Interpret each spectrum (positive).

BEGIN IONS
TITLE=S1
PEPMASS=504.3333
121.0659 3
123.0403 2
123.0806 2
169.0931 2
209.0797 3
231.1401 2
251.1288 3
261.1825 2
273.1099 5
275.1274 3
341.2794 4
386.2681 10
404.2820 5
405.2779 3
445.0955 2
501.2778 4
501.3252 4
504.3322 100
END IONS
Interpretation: Best ion formula, uncertain: C29H46NO6+. This scan alone may not settle the call. tR 290 s.

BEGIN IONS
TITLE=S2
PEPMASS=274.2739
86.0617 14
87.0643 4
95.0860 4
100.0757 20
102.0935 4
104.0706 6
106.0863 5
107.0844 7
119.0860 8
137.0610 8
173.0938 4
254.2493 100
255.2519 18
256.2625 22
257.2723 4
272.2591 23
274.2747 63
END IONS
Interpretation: The ion is C16H36NO2+. tR 322 s.

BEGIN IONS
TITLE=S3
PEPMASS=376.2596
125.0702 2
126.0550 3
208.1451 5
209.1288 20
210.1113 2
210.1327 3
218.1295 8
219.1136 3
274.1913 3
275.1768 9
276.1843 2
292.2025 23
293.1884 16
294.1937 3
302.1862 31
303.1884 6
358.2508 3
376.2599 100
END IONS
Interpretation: Likely CC(C)(C)C(=O)Nc1cc(NC(=O)C(C)(C)C)cc(NC(=O)C(C)(C)C)c1 (C21H33N3O3, [M+H]+). Likely class: Benzene and substituted derivatives. Estimated probability 0.71. tR 331 s.
Ranked candidates for C21H33N3O3 [M+H]+: CC(C)(C)C(=O)Nc1cc(NC(=O)C(C)(C)C)cc(NC(=O)C(C)(C)C)c1 (0.71) | other (0.29)
Annotated peaks: 376.2599: C21H34N3O3+ precursor | 358.2508: C21H32N3O2+ | 302.1862: C17H24N3O2+ | 293.1884: C16H25N2O3+ | 292.2025: C16H26N3O2+ | 275.1768: C16H23N2O2+ | 274.1913: C16H24N3O+ | 219.1136: C12H15N2O2+ | 218.1295: C12H16N3O+ | 209.1288: C11H17N2O2+ | 208.1451: C11H18N3O+ | 126.0550: C6H8NO2+

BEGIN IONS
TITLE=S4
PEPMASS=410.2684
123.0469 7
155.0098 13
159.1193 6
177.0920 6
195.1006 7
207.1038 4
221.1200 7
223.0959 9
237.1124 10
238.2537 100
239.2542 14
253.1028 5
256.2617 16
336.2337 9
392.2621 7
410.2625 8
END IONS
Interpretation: C19H41NO6P+; most likely C19H40NO6P as [M+H]+. No structure assigned. This scan alone may not settle the call. Estimated probability 0.75. tR 360 s.
Annotated peaks: 336.2337: C16H35NO4P+ | 238.2537: C16H32N+ | 207.1038: C12H15O3+ | 177.0920: C11H13O2+

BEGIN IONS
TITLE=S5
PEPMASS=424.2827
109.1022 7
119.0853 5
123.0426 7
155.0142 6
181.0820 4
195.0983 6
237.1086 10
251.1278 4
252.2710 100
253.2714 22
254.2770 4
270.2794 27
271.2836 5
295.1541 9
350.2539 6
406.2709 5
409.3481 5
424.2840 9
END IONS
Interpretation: C20H43NO6P+; most likely C20H42NO6P as [M+H]+. No structure assigned. Likely class: Glycerophospholipids. Estimated probability 0.85. tR 375 s.
Annotated peaks: 424.2840: C20H43NO6P+ precursor | 270.2794: C17H36NO+ | 252.2710: C17H34N+ | 119.0853: C9H11+ | 109.1022: C8H13+

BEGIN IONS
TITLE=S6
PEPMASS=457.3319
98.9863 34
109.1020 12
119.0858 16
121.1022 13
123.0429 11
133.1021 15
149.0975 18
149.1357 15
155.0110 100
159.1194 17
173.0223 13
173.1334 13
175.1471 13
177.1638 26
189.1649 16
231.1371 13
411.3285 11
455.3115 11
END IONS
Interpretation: The ion is C29H45O4+. This scan alone may not settle the call. tR 391 s.

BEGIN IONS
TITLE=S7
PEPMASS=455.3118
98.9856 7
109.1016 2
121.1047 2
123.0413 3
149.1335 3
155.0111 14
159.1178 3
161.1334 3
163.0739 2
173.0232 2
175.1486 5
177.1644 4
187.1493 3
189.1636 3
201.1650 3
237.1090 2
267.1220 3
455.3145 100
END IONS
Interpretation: Best ion formula, uncertain: C27H44NaO4+. This scan alone may not settle the call. Estimated probability 0.57. tR 394 s.
Ranked candidates for C27H44O4 [M+Na]+: Calcitetrol, C=C1C(=CC=C2CCCC3(C)C2CCC3C(C)CCC(O)C(C)(C)O)CC(O)CC1O (0.12) | other (0.88)
Annotated peaks: 455.3145: C27H44NaO4+ precursor | 201.1650: C15H21+ | 187.1493: C14H19+ | 177.1644: C13H21+ | 175.1486: C13H19+ | 163.0739: C8H12NaO2+ | 161.1334: C12H17+ | 159.1178: C12H15+ | 149.1335: C11H17+ | 109.1016: C8H13+

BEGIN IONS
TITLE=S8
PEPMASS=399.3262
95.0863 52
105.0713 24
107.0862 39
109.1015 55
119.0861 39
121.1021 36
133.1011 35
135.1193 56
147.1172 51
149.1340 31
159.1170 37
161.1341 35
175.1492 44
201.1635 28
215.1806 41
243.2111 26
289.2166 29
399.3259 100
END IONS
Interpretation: C27H43O2+; most likely C27H46O4 as [M+H-2H2O]+. No structure assigned. Likely class: Steroids and steroid derivatives. Estimated probability 0.73. tR 414 s.
Ranked candidates: 3beta,7beta-Dihydroxy-5beta-cholestan-26-oic acid, CC(CCCC(C)C1CCC2C3C(O)CC4CC(O)CCC4(C)C3CCC12C)C(=O)O as [M+H-2H2O]+ (0.21) | 3-hydroxy-5-cholestenoic acid, CC(CCCC(C)C1CCC2C3CC=C4CC(O)CCC4(C)C3CCC12C)C(=O)O as [M+H-H2O]+ (0.20) | other (0.59)
Annotated peaks: 399.3259: C27H43O2+ precursor | 289.2166: C19H29O2+ | 243.2111: C18H27+ | 215.1806: C16H23+ | 175.1492: C13H19+ | 161.1341: C12H17+ | 159.1170: C12H15+ | 149.1340: C11H17+ | 147.1172: C11H15+ | 133.1011: C10H13+ | 121.1021: C9H13+ | 119.0861: C9H11+ | 109.1015: C8H13+ | 107.0862: C8H11+ | 105.0713: C8H9+ | 95.0863: C7H11+

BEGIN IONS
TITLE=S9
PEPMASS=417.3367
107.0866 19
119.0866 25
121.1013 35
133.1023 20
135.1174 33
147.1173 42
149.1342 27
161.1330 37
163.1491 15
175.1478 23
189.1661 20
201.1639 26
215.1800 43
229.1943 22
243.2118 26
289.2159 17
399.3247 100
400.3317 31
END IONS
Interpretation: The ion is C27H45O3+. Likely class: Steroids and steroid derivatives. Estimated probability 1.00. tR 414 s.
Annotated peaks: 289.2159: C19H29O2+ | 243.2118: C18H27+ | 215.1800: C16H23+ | 201.1639: C15H21+ | 189.1661: C14H21+ | 163.1491: C12H19+ | 161.1330: C12H17+ | 149.1342: C11H17+ | 147.1173: C11H15+ | 135.1174: C10H15+ | 133.1023: C10H13+ | 121.1013: C9H13+ | 119.0866: C9H11+ | 107.0866: C8H11+

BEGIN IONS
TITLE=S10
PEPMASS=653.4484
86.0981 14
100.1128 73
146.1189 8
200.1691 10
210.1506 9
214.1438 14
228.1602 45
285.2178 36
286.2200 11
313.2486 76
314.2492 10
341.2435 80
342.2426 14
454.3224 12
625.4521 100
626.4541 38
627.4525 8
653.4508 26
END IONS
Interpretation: The ion is C34H61N4O8+. Likely class: Peptidomimetics. Estimated probability 0.99. tR 463 s.
Annotated peaks: 653.4508: C34H61N4O8+ precursor | 313.2486: C17H33N2O3+ | 285.2178: C15H29N2O3+ | 228.1602: C12H22NO3+ | 210.1506: C12H20NO2+ | 146.1189: C7H16NO2+ | 100.1128: C6H14N+

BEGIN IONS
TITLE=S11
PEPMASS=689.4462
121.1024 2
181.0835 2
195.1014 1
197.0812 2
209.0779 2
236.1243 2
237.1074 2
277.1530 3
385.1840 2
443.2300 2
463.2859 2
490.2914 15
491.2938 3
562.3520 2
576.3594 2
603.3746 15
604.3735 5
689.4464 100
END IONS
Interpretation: Best ion formula, uncertain: C35H62N4NaO8+. Estimated probability 0.65. tR 476 s.
Ranked candidates for C35H62N4O8 [M+Na]+: CCC(C)C1NC(=O)C(C(C)C)OC(=O)C(C(C)CC)N(C)C(=O)C(C(C)C)NC(=O)C(C(C)CC)OC(=O)C(CC(C)C)NC1=O (0.20) | Sporidesmolide V, CCC(C)C1N=C(O)C(C(C)C)OC(=O)C(CC(C)C)N(C)C(=O)C(C(C)C)N=C(O)C(CC(C)C)OC(=O)C(CC(C)C)N=C1O (0.17) | other (0.63)
Annotated peaks: 689.4464: C35H62N4NaO8+ precursor | 576.3594: C32H50NO8+ | 463.2859: C25H39N2O6+ | 443.2300: C21H32N4NaO5+ | 236.1243: C8H18N3O5+ | 209.0779: C6H13N2O6+ | 121.1024: C9H13+

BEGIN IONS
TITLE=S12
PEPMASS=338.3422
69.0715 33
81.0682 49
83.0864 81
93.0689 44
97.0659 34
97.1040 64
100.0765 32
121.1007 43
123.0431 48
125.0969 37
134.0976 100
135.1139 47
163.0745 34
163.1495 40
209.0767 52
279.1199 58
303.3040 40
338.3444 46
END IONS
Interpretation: The ion is C22H44NO+. tR 541 s.

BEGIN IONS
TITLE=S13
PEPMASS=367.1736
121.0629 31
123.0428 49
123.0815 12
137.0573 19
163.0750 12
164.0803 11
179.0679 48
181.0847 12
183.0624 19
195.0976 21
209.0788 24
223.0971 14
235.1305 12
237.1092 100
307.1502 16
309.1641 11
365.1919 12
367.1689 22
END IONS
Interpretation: Best ion formula, uncertain: C17H28NaO7+. This scan alone may not settle the call. tR 558 s.

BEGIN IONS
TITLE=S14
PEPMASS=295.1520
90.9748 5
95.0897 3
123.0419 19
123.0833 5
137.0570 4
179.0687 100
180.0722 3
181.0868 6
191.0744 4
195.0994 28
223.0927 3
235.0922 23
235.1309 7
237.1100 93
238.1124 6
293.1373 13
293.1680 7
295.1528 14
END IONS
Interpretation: Best ion formula, uncertain: C14H24NaO5+. Estimated probability 0.80. tR 569 s.
Ranked candidates for C14H24O5 [M+Na]+: 1,2-bis[(4S)-2,2-dimethyl-1,3-dioxolan-4-yl]but-3-en-2-ol, C=CC(O)(CC1COC(C)(C)O1)C1COC(C)(C)O1 (0.16) | other (0.84)
Annotated peaks: 295.1528: C14H24NaO5+ precursor | 235.1309: C12H20NaO3+ | 195.0994: C9H16NaO3+ | 181.0868: C10H13O3+ | 179.0687: C8H12NaO3+

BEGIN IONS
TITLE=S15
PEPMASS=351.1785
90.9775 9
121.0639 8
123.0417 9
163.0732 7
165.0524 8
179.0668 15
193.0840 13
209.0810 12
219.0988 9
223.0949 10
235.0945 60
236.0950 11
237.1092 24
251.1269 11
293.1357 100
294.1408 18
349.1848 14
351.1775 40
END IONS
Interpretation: C17H28NaO6+; most likely C17H28O6 as [M+Na]+. No structure assigned. Estimated probability 0.81. tR 576 s.
Annotated peaks: 351.1775: C17H28NaO6+ precursor | 293.1357: C14H22NaO5+ | 251.1269: C12H20NaO4+ | 235.0945: C11H16NaO4+ | 223.0949: C10H16NaO4+ | 193.0840: C9H14NaO3+ | 165.0524: C7H10NaO3+ | 163.0732: C8H12NaO2+ | 121.0639: C6H10NaO+

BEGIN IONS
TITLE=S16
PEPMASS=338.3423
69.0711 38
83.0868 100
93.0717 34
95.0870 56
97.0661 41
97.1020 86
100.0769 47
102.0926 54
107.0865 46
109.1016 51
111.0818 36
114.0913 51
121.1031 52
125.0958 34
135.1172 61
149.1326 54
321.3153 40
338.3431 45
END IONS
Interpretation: C22H44NO+; most likely C22H43NO as [M+H]+. No structure assigned. Likely class: Fatty Acyls. Estimated probability 0.93. tR 582 s.
Annotated peaks: 338.3431: C22H44NO+ precursor | 321.3153: C22H41O+ | 149.1326: C11H17+ | 135.1172: C10H15+ | 125.0958: C8H13O+ | 114.0913: C6H12NO+ | 111.0818: C7H11O+ | 109.1016: C8H13+ | 107.0865: C8H11+ | 102.0926: C5H12NO+ | 100.0769: C5H10NO+ | 97.1020: C7H13+ | 97.0661: C6H9O+ | 95.0870: C7H11+ | 83.0868: C6H11+ | 69.0711: C5H9+

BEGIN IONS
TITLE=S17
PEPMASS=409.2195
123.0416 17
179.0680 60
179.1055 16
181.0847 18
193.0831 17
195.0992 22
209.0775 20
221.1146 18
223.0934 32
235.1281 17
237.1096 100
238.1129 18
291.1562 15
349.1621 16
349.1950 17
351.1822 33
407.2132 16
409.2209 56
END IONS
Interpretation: Formula: undetermined. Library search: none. tR 586 s.

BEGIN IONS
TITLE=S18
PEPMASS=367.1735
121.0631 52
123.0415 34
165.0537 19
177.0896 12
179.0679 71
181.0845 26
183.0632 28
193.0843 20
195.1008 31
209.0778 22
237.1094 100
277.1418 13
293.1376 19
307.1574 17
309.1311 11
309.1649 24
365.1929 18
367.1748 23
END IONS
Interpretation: C17H28NaO7+; most likely C17H28O7 as [M+Na]+. No structure assigned. This scan alone may not settle the call. Estimated probability 0.79. tR 590 s.
Annotated peaks: 367.1748: C17H28NaO7+ precursor | 309.1311: C14H22NaO6+ | 307.1574: C17H23O5+ | 293.1376: C14H22NaO5+ | 277.1418: C14H22NaO4+ | 195.1008: C9H16NaO3+ | 193.0843: C9H14NaO3+ | 183.0632: C7H12NaO4+ | 181.0845: C8H14NaO3+ | 179.0679: C8H12NaO3+ | 177.0896: C9H14NaO2+ | 165.0537: C7H10NaO3+ | 121.0631: C6H10NaO+

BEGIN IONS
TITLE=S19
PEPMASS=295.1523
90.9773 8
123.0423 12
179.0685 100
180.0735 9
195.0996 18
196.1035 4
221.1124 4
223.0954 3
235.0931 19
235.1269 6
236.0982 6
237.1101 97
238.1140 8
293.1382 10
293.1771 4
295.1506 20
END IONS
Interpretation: Best ion formula, uncertain: C14H24NaO5+. Estimated probability 0.80. tR 600 s.
Ranked candidates for C14H24O5 [M+Na]+: 1,2-bis[(4S)-2,2-dimethyl-1,3-dioxolan-4-yl]but-3-en-2-ol, C=CC(O)(CC1COC(C)(C)O1)C1COC(C)(C)O1 (0.16) | other (0.84)
Annotated peaks: 295.1506: C14H24NaO5+ precursor | 195.0996: C9H16NaO3+ | 179.0685: C8H12NaO3+

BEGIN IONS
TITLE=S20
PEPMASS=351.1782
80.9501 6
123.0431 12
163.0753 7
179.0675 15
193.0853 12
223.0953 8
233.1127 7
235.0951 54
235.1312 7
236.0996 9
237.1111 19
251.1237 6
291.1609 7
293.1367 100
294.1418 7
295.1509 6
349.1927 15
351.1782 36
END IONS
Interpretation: C17H28NaO6+; most likely C17H28O6 as [M+Na]+. No structure assigned. Estimated probability 0.85. tR 608 s.
Annotated peaks: 351.1782: C17H28NaO6+ precursor | 293.1367: C14H22NaO5+ | 291.1609: C17H23O4+ | 235.1312: C12H20NaO3+ | 235.0951: C11H16NaO4+ | 223.0953: C10H16NaO4+ | 193.0853: C9H14NaO3+ | 163.0753: C10H11O2+

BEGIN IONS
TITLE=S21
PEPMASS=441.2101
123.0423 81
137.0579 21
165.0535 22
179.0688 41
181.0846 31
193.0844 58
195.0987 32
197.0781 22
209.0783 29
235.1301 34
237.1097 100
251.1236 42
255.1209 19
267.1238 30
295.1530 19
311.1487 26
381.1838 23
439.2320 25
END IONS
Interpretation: C20H34NaO9+; most likely C20H34O9 as [M+Na]+. No structure assigned. This scan alone may not settle the call. Estimated probability 0.81. tR 612 s.
Annotated peaks: 295.1530: C14H24NaO5+ | 267.1238: C14H19O5+ | 255.1209: C11H20NaO5+ | 209.0783: C9H14NaO4+ | 193.0844: C9H14NaO3+ | 181.0846: C8H14NaO3+ | 179.0688: C8H12NaO3+ | 165.0535: C7H10NaO3+ | 137.0579: C6H10NaO2+

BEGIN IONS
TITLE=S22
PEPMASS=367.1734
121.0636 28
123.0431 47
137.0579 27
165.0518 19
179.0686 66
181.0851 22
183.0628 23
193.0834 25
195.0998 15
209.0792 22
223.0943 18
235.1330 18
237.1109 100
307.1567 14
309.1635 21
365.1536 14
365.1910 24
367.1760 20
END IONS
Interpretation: C17H28NaO7+; most likely C17H28O7 as [M+Na]+. No structure assigned. This scan alone may not settle the call. Estimated probability 0.78. tR 621 s.
Annotated peaks: 367.1760: C17H28NaO7+ precursor | 307.1567: C17H23O5+ | 235.1330: C12H20NaO3+ | 223.0943: C10H16NaO4+ | 209.0792: C9H14NaO4+ | 195.0998: C9H16NaO3+ | 193.0834: C9H14NaO3+ | 183.0628: C7H12NaO4+ | 181.0851: C8H14NaO3+ | 179.0686: C8H12NaO3+ | 137.0579: C6H10NaO2+ | 121.0636: C6H10NaO+

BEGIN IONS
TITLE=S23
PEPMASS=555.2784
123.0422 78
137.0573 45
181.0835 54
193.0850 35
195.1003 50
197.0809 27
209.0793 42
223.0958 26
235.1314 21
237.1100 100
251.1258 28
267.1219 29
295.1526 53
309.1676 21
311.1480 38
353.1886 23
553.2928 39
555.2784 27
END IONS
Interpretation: Ranked ion formulas (unconfirmed): C26H44NaO11+, score 0.12. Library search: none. tR 624 s.

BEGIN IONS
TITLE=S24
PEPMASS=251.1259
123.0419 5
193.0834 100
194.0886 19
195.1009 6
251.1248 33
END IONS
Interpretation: C12H20NaO4+; most likely C12H20O4 as [M+Na]+. No structure assigned. Estimated probability 0.73. tR 625 s.
Annotated peaks: 251.1248: C12H20NaO4+ precursor | 195.1009: C9H16NaO3+ | 193.0834: C9H14NaO3+

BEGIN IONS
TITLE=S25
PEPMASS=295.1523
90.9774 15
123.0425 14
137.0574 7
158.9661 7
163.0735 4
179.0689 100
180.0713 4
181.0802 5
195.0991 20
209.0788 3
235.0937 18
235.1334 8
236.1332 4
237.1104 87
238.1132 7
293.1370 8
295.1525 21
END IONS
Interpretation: Best ion formula, uncertain: C14H24NaO5+. Estimated probability 0.80. tR 631 s.
Ranked candidates for C14H24O5 [M+Na]+: 1,2-bis[(4S)-2,2-dimethyl-1,3-dioxolan-4-yl]but-3-en-2-ol, C=CC(O)(CC1COC(C)(C)O1)C1COC(C)(C)O1 (0.16) | other (0.84)
Annotated peaks: 295.1525: C14H24NaO5+ precursor | 195.0991: C9H16NaO3+ | 179.0689: C8H12NaO3+ | 137.0574: C6H10NaO2+

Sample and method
Species: Ceratotherium simum simum
Acquired on: maXis
Study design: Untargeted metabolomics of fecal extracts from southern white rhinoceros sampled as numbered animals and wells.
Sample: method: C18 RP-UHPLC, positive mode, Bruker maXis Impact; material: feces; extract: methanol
Data set: SD Zoo - TheWilds - Maxis
Tags: Rhino, fecal
Repository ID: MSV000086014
